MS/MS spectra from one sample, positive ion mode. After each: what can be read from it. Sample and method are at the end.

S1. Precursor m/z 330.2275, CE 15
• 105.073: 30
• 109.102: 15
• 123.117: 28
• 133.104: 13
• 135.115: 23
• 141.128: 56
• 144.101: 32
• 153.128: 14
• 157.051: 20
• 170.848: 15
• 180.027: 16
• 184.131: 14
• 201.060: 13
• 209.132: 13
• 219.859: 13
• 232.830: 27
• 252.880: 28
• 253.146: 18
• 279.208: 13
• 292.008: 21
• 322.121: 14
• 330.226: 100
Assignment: Ion formula probably C17H32NO5+. This scan alone may not settle the call. Much of the strong signal is not assigned to this ion. tR 5.5 min.

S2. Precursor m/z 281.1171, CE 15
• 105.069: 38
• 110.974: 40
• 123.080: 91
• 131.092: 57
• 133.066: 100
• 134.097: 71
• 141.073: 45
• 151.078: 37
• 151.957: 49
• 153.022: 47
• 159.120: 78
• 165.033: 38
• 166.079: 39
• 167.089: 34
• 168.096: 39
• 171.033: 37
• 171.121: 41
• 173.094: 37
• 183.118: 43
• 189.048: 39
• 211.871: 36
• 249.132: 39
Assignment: The ion is C18H17O3+. This ion alone may not settle the call. Much of the strong signal is not assigned to this ion. tR 5.6 min.

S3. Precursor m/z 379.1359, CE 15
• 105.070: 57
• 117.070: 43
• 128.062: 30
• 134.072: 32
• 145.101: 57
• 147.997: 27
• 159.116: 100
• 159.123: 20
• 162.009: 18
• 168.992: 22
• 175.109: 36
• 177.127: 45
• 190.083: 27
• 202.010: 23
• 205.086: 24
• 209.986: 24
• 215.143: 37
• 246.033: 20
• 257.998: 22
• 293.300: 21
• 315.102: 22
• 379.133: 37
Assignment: Low-mass fragments fit 159.123 C6H15N4O+, 145.101 C11H13+, 105.070 C8H9+. Candidate ion formulas, none certain: C15H19N6O6+ 0.09. tR 5.6 min.

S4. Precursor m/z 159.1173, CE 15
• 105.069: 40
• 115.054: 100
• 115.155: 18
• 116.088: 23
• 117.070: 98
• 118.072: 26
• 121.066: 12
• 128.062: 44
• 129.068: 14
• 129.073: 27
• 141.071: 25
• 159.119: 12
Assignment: The ion is C12H15+. This scan alone may not settle the call. tR 5.6 min.
Fragment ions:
105.069 = C8H9+ loss of C4H6
115.054 = C9H7+ loss of C3H8
117.070 = C9H9+ loss of C3H6

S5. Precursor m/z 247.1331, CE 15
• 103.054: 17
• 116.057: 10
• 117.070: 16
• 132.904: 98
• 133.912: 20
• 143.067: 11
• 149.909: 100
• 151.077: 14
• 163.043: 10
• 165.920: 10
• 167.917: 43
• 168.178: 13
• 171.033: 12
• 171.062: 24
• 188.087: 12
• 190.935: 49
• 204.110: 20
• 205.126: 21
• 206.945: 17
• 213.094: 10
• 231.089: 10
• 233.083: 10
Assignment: Ion formula probably C15H19O3+. Much of the strong signal is not assigned to this ion. tR 5.6 min.

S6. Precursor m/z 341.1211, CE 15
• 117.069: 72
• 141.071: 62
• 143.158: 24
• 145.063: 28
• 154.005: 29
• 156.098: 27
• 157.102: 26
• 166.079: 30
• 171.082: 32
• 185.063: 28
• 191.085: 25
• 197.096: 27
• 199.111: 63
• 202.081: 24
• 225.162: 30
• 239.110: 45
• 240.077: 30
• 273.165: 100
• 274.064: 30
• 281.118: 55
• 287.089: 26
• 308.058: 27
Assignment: Precursor loses 3 H2O to 287.089. Low-mass fragments fit 157.102 C12H13+, 141.071 C11H9+. tR 5.7 min.

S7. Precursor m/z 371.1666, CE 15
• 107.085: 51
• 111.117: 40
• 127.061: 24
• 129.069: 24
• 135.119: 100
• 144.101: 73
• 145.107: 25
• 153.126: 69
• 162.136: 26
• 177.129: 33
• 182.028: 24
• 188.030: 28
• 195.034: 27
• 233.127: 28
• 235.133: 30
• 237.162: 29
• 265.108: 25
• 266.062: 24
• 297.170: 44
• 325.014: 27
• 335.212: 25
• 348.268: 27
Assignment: The ion is C16H28NaO8+. This scan alone may not settle the call. Much of the strong signal is not assigned to this ion. tR 5.7 min.

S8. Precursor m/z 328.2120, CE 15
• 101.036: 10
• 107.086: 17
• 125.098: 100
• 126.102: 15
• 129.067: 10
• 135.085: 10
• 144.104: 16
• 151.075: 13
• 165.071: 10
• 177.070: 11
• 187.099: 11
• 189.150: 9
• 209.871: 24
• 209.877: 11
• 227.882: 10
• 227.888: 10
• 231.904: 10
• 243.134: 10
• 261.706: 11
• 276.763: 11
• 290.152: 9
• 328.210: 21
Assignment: Ion formula probably C17H30NO5+. This ion alone may not settle the call. tR 5.7 min.
Fragment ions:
107.086 = C8H11+
125.098 = C8H13O+
151.075 = C9H11O2+
165.071 = C13H9+
177.070 = C14H9+
189.150 = C10H21O3+
328.210 = C17H30NO5+ precursor

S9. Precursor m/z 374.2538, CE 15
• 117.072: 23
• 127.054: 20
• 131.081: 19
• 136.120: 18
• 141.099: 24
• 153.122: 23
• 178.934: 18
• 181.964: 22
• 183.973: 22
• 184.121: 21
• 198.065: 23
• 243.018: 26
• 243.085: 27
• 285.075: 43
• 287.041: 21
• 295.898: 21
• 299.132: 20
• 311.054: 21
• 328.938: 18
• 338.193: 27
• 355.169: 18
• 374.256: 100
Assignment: Ion formula probably C19H36NO6+. This scan alone may not settle the call. Much of the strong signal is not assigned to this ion. tR 5.7 min.

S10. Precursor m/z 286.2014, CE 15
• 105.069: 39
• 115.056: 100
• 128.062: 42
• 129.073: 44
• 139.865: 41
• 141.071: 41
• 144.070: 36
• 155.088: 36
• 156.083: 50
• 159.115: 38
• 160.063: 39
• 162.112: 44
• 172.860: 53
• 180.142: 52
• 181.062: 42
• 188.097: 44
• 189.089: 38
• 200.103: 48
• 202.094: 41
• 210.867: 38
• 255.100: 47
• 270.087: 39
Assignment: Ion formula probably C15H28NO4+. This scan alone may not settle the call. Much of the strong signal is not assigned to this ion. tR 5.7 min.

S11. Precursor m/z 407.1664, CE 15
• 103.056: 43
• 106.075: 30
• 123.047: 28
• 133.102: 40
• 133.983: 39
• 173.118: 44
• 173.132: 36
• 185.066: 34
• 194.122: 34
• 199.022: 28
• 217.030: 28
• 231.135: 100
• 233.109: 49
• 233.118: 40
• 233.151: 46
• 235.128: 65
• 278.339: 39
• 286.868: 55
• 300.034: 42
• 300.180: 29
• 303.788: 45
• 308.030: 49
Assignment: Ion formula probably C19H28NaO8+. This ion alone may not settle the call. tR 5.8 min.

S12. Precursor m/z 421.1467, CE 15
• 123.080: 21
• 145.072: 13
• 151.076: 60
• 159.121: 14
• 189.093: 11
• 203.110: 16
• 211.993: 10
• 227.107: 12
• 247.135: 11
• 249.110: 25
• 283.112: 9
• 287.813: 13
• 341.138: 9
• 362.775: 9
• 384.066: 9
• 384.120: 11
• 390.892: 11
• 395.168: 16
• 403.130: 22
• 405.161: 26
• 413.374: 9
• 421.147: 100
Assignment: Ion formula probably C19H26NaO9+. This scan alone may not settle the call. tR 5.8 min.

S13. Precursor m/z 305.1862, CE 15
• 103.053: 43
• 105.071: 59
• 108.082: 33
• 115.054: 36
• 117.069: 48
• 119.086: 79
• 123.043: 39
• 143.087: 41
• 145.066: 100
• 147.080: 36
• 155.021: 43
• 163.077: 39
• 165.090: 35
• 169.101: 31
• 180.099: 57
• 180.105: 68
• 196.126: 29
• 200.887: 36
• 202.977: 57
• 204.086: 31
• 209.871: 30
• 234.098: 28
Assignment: The ion is C17H25N2O3+. This scan alone may not settle the call. Much of the strong signal is not assigned to this ion. tR 5.8 min.

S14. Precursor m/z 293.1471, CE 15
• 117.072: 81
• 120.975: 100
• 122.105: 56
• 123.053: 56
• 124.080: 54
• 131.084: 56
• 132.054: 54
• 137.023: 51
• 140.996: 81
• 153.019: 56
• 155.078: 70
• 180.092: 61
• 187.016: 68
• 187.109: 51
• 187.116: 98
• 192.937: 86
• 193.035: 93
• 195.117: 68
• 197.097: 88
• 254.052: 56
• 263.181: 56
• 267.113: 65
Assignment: The ion is C13H22N2NaO4+. This scan alone may not settle the call. Much of the strong signal is not assigned to this ion. tR 5.9 min.

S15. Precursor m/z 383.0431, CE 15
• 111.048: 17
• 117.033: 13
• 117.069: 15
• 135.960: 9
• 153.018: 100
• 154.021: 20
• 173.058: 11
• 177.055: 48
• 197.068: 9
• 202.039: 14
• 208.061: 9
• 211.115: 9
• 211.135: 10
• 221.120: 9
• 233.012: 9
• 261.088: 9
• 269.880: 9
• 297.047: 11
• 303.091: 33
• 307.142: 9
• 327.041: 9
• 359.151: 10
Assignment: Ion formula probably C16H15O9S+. tR 5.9 min.
Structure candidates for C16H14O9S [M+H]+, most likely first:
hesperetin 3'-O-sulfate, COc1ccc(C2CC(=O)c3c(O)cc(O)cc3O2)cc1OS(=O)(=O)O 18%
Hesperetin 7-sulfate, COc1ccc(C2CC(=O)c3c(O)cc(OS(=O)(=O)O)cc3O2)cc1O 13%
Hesperetin 5-sulfate, COc1ccc(C2CC(=O)c3c(cc(O)cc3OS(=O)(=O)O)O2)cc1O 4%
not listed 65%
Fragment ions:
117.033 = C8H5O+
117.069 = C9H9+
153.018 = C7H5O4+
173.058 = C11H9O2+
177.055 = C10H9O3+
233.012 = C8H9O6S+

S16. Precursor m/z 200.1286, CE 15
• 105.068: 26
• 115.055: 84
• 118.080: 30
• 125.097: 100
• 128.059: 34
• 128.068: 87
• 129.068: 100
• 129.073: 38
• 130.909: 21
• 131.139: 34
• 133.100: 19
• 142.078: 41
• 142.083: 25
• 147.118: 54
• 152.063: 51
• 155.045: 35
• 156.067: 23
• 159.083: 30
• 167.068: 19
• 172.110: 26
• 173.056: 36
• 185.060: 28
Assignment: Ion formula probably C10H18NO3+. Much of the strong signal is not assigned to this ion. tR 5.9 min.

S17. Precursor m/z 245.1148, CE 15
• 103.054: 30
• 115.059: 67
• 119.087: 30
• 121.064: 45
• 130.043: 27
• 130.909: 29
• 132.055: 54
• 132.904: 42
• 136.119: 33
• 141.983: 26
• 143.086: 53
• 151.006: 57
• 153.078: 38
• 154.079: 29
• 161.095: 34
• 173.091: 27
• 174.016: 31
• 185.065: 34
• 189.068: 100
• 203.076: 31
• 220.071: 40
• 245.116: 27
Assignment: Low-mass fragments fit 119.087 C9H11+. tR 5.9 min.

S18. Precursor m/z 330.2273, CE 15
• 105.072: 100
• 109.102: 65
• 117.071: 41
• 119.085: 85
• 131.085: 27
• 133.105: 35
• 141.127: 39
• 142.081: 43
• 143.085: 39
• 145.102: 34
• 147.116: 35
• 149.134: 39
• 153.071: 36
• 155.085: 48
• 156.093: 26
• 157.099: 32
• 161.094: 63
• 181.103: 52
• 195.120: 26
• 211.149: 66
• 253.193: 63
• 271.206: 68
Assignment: Ion formula probably C17H32NO5+. This scan alone may not settle the call. Much of the strong signal is not assigned to this ion. tR 5.9 min.

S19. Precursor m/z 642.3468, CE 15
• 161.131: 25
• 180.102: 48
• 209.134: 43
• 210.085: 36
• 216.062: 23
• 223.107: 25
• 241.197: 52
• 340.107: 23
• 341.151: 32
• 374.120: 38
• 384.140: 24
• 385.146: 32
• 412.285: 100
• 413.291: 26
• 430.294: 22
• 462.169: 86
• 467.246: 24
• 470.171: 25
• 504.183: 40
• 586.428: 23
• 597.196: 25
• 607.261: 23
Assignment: Tentatively CC(CCC(=O)NCC(=O)O)C1CCC2C3C(O)CC4CC(OC5OC(C(=O)O)C(O)C(O)C5O)CCC4(C)C3CC(O)C12C or a related isomer (C32H51NO12, [M+H]+). This scan alone may not settle the call. tR 5.9 min.
Structure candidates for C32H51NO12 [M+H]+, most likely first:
CC(CCC(=O)NCC(=O)O)C1CCC2C3C(O)CC4CC(OC5OC(C(=O)O)C(O)C(O)C5O)CCC4(C)C3CC(O)C12C 37%
CC(CCC(=O)NCC(=O)O)C1CCC2C3C(O)CC4CC(O)CCC4(C)C3CC(OC3OC(C(=O)O)C(O)C(O)C3O)C12C (in silico) 4%
CC(CCC(=O)NCC(=O)O)C1CCC2C3CCC4CC(OC5OC(C(=O)O)C(O)C(O)C5O)CC(O)C4(C)C3CC(O)C12C 4%
not listed 55%
Fragment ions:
180.102 = C10H14NO2+
209.134 = C16H17+
241.197 = C18H25+
412.285 = C26H38NO3+
430.294 = C26H40NO4+
467.246 = C21H39O11+

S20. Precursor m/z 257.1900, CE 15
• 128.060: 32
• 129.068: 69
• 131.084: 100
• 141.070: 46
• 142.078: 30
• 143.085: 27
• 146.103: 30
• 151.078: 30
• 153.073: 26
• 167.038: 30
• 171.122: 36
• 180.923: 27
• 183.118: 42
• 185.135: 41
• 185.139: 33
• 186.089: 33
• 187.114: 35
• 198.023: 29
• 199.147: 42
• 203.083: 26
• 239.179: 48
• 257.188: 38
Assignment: The ion is C18H25O+. Much of the strong signal is not assigned to this ion. tR 6.0 min.

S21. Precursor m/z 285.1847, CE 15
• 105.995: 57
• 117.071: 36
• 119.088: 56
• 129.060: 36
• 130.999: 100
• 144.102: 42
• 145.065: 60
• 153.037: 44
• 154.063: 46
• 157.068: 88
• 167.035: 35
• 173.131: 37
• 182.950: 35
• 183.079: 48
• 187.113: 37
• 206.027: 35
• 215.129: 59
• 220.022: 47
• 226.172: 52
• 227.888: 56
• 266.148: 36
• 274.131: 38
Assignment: Ion formula probably C19H25O2+. This scan alone may not settle the call. Much of the strong signal is not assigned to this ion. tR 6.0 min.

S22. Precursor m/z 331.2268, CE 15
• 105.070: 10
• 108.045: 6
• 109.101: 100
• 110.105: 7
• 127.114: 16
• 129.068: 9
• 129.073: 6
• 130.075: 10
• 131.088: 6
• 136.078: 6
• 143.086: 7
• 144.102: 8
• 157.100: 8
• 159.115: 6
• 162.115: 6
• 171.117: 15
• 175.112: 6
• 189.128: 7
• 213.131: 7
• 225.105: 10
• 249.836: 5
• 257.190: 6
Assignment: Ion formula probably C21H31O3+. tR 6.0 min.
Structure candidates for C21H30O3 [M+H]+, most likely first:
CC(C)(OC(=O)C1CC2CC1C1C3C=CC(C3)C21)C1CCC(O)C1 4%
CCC1(OC(=O)O)CCCCC1c1ccccc1C1CCCCC1 4%
CCC1(OC(=O)O)CCCCC1c1ccc(C2CCCCC2)cc1 3%
not listed 89%
Fragment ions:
105.070 = C8H9+
109.101 = C8H13+
143.086 = C11H11+
157.100 = C12H13+
171.117 = C13H15+
175.112 = C12H15O+
189.128 = C13H17O+
257.190 = C18H25O+ loss of C3H6O2

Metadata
Instrument: Waters SYNAPT G2-S
